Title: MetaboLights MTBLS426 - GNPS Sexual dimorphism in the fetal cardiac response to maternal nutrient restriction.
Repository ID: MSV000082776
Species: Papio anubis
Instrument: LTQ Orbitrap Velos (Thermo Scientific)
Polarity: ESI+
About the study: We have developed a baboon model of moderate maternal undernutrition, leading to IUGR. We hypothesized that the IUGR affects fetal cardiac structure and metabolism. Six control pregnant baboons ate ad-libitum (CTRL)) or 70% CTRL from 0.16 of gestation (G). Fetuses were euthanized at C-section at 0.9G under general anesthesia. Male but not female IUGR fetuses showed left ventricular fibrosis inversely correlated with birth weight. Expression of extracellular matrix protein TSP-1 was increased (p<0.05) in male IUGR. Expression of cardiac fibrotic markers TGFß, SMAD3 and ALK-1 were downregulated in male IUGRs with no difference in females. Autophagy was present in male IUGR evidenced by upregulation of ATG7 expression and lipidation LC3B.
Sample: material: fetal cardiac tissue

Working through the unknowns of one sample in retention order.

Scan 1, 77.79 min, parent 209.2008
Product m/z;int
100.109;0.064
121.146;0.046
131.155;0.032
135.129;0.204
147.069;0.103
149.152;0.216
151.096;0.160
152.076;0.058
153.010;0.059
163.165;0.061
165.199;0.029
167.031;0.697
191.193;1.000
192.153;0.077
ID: The ion is C13H25N2+. A better scan would help confirm this. Much of the strong signal is not assigned to this ion.

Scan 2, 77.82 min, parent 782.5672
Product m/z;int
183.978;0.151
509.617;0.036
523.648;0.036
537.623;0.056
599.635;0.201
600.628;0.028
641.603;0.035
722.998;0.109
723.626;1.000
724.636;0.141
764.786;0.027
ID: Best ion formula, uncertain: C44H81NO8P+. A better scan would help confirm this. Much of the strong signal is not assigned to this ion.

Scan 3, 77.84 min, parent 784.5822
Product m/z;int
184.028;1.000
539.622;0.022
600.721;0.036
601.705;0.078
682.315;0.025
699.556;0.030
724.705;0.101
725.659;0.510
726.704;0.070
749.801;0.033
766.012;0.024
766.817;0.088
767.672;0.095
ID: Best ion formula, uncertain: C44H83NO8P+. Likely class: Glycerophospholipids. Confidence 0.74.
Peak formulas, by exact mass: 184.028: C8H9O3P+•

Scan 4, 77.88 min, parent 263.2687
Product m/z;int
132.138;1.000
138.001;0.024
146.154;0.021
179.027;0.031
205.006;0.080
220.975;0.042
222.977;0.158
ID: Best ion formula, uncertain: C14H35N2O2+. Confidence 0.81.
Peak formulas, by exact mass: 132.138: C7H18NO+ loss of C7H17NO

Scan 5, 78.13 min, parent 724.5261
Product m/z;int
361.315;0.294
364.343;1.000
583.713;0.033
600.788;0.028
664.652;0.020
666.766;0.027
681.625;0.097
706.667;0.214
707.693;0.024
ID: The ion is C41H75NO7P+. A better scan would help confirm this. Much of the strong signal is not assigned to this ion.

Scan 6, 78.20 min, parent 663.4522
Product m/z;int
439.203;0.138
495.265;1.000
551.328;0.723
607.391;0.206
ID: [M+H]+ of C42H63O4P, probably Tris(2,4-di-tert-butylphenyl)phosphate, CC(C)(C)c1ccc(OP(=O)(Oc2ccc(C(C)(C)C)cc2C(C)(C)C)Oc2ccc(C(C)(C)C)cc2C(C)(C)C)c(C(C)(C)C)c1. Confidence 0.80.
Peak formulas, by exact mass: 439.203: C26H32O4P+; 495.265: C30H40O4P+ loss of C12H24; 551.328: C34H48O4P+ loss of C8H16; 607.391: C38H56O4P+ loss of C4H8
Chance of each structure for C42H63O4P [M+H]+: Tris(2,4-di-tert-butylphenyl)phosphate, CC(C)(C)c1ccc(OP(=O)(Oc2ccc(C(C)(C)C)cc2C(C)(C)C)Oc2ccc(C(C)(C)C)cc2C(C)(C)C)c(C(C)(C)C)c1: 0.80; tris(3,5-ditert-butylphenyl) phosphate, CC(C)(C)c1cc(OP(=O)(Oc2cc(C(C)(C)C)cc(C(C)(C)C)c2)Oc2cc(C(C)(C)C)cc(C(C)(C)C)c2)cc(C(C)(C)C)c1: 0.04; other: 0.16

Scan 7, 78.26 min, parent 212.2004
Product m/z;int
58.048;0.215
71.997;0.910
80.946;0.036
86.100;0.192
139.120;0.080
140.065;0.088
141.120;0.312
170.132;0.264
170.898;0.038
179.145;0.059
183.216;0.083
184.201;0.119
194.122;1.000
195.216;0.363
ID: Best ion formula, uncertain: C13H26NO+. Much of the strong signal is not assigned to this ion.

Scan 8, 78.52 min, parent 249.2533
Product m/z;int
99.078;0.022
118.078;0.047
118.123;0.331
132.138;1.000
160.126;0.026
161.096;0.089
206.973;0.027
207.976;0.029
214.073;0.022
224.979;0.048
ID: Fragments with one fitting formula: 132.138 C7H18NO+, 118.123 C6H16NO+.

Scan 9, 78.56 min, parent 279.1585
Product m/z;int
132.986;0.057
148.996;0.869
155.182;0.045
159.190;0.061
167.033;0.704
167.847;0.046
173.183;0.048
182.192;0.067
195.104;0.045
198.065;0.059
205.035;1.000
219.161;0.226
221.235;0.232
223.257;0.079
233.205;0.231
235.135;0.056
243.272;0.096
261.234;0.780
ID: Best ion formula, uncertain: C16H23O4+. Much of the strong signal is not assigned to this ion.

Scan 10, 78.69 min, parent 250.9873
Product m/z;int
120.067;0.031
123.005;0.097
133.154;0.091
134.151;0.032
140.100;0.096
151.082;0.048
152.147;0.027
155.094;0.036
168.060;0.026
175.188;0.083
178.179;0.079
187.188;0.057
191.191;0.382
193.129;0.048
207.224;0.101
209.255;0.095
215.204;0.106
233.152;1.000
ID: Likely inorganic or metal-containing ion. A better scan would help confirm this. Confidence 0.78.

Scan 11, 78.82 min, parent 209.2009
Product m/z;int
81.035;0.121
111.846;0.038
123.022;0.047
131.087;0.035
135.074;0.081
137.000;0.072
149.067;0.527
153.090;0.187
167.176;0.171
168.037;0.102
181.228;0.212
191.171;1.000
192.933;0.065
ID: The ion is C13H25N2+. A better scan would help confirm this. Much of the strong signal is not assigned to this ion.

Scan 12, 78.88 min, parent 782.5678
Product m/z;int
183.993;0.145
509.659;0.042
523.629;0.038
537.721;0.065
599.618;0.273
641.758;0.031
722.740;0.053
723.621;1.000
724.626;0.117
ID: The ion is C42H82NNaO8P+. A better scan would help confirm this. Much of the strong signal is not assigned to this ion.

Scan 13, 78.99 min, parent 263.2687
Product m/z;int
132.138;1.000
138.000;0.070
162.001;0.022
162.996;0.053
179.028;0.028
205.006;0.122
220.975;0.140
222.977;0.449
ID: Best ion formula, uncertain: C14H35N2O2+. The call may need more than this one scan. Confidence 0.58.
Peak formulas, by exact mass: 132.138: C7H18NO+ loss of C7H17NO

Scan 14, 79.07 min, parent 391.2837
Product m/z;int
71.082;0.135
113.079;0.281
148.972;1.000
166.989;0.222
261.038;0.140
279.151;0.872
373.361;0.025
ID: Best ion formula, uncertain: C24H39O4+. A better scan would help confirm this. Much of the strong signal is not assigned to this ion.

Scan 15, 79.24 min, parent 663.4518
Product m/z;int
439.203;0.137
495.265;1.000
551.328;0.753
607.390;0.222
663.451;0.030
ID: [M+H]+ of C42H63O4P, probably Tris(2,4-di-tert-butylphenyl)phosphate, CC(C)(C)c1ccc(OP(=O)(Oc2ccc(C(C)(C)C)cc2C(C)(C)C)Oc2ccc(C(C)(C)C)cc2C(C)(C)C)c(C(C)(C)C)c1. Likely class: Organic phosphoric acids and derivatives. Confidence 0.80.
Peak formulas, by exact mass: 439.203: C26H32O4P+; 495.265: C30H40O4P+ loss of C12H24; 551.328: C34H48O4P+ loss of C8H16; 607.390: C38H56O4P+ loss of C4H8; 663.451: precursor
Chance of each structure for C42H63O4P [M+H]+: Tris(2,4-di-tert-butylphenyl)phosphate, CC(C)(C)c1ccc(OP(=O)(Oc2ccc(C(C)(C)C)cc2C(C)(C)C)Oc2ccc(C(C)(C)C)cc2C(C)(C)C)c(C(C)(C)C)c1: 0.80; tris(3,5-ditert-butylphenyl) phosphate, CC(C)(C)c1cc(OP(=O)(Oc2cc(C(C)(C)C)cc(C(C)(C)C)c2)Oc2cc(C(C)(C)C)cc(C(C)(C)C)c2)cc(C(C)(C)C)c1: 0.04; other: 0.16

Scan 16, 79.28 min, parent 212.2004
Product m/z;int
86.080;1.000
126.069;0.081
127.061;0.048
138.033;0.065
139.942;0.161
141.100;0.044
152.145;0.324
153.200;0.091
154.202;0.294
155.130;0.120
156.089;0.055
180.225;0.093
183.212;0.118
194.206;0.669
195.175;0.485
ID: Best ion formula, uncertain: C13H26NO+. Much of the strong signal is not assigned to this ion.

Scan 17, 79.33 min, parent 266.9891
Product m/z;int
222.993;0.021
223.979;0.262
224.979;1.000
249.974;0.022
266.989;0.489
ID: Likely inorganic or metal-containing ion. Confidence 0.80.

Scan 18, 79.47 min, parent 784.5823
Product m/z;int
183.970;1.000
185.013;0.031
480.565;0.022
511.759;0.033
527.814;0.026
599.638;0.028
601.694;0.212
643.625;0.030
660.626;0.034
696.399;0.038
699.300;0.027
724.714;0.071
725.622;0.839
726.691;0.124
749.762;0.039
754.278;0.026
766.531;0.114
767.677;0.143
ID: Best ion formula, uncertain: C44H83NO8P+. Much of the strong signal is not assigned to this ion.

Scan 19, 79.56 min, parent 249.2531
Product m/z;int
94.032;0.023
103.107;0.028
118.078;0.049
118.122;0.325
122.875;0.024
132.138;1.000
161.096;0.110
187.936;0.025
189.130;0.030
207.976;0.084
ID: Fragments with one fitting formula: 132.138 C7H18NO+, 118.122 C6H16NO+.

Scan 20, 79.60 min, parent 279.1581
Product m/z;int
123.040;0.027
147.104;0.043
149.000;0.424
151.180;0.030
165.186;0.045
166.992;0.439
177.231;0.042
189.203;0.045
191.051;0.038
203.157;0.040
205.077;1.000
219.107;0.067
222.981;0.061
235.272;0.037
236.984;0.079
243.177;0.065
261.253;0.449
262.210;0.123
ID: The ion is C16H23O4+. A better scan would help confirm this. Much of the strong signal is not assigned to this ion.

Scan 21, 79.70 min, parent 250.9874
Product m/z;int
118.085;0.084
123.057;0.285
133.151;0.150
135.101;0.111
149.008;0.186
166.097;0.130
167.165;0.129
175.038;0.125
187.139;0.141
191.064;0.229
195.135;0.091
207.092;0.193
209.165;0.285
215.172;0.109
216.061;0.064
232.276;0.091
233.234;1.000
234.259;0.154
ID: Likely inorganic or metal-containing ion. A better scan would help confirm this. Confidence 0.78.

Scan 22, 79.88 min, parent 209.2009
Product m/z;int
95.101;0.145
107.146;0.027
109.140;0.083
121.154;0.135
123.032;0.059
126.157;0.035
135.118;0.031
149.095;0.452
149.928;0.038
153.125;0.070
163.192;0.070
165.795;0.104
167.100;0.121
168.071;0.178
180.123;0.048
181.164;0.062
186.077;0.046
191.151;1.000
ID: The ion is C13H25N2+. A better scan would help confirm this. Much of the strong signal is not assigned to this ion.

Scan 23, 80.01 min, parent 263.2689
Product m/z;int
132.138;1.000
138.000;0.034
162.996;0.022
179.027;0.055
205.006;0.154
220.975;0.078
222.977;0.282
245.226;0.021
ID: Best ion formula, uncertain: C14H35N2O2+. Confidence 0.81.
Peak formulas, by exact mass: 132.138: C7H18NO+ loss of C7H17NO

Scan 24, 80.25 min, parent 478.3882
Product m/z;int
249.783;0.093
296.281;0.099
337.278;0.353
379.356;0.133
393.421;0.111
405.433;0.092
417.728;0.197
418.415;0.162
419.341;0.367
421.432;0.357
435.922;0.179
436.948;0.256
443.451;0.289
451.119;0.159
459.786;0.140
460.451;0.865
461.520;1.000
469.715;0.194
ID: Best ion formula, uncertain: C29H52NO4+. Much of the strong signal is not assigned to this ion.

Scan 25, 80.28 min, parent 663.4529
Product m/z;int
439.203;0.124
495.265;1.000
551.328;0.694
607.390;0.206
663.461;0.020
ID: [M+H]+ of C42H63O4P, probably Tris(2,4-di-tert-butylphenyl)phosphate, CC(C)(C)c1ccc(OP(=O)(Oc2ccc(C(C)(C)C)cc2C(C)(C)C)Oc2ccc(C(C)(C)C)cc2C(C)(C)C)c(C(C)(C)C)c1. Likely class: Organic phosphoric acids and derivatives. Confidence 0.80.
Peak formulas, by exact mass: 439.203: C26H32O4P+; 495.265: C30H40O4P+ loss of C12H24; 551.328: C34H48O4P+ loss of C8H16; 607.390: C38H56O4P+ loss of C4H8; 663.461: precursor
Chance of each structure for C42H63O4P [M+H]+: Tris(2,4-di-tert-butylphenyl)phosphate, CC(C)(C)c1ccc(OP(=O)(Oc2ccc(C(C)(C)C)cc2C(C)(C)C)Oc2ccc(C(C)(C)C)cc2C(C)(C)C)c(C(C)(C)C)c1: 0.80; tris(3,5-ditert-butylphenyl) phosphate, CC(C)(C)c1cc(OP(=O)(Oc2cc(C(C)(C)C)cc(C(C)(C)C)c2)Oc2cc(C(C)(C)C)cc(C(C)(C)C)c2)cc(C(C)(C)C)c1: 0.04; other: 0.16
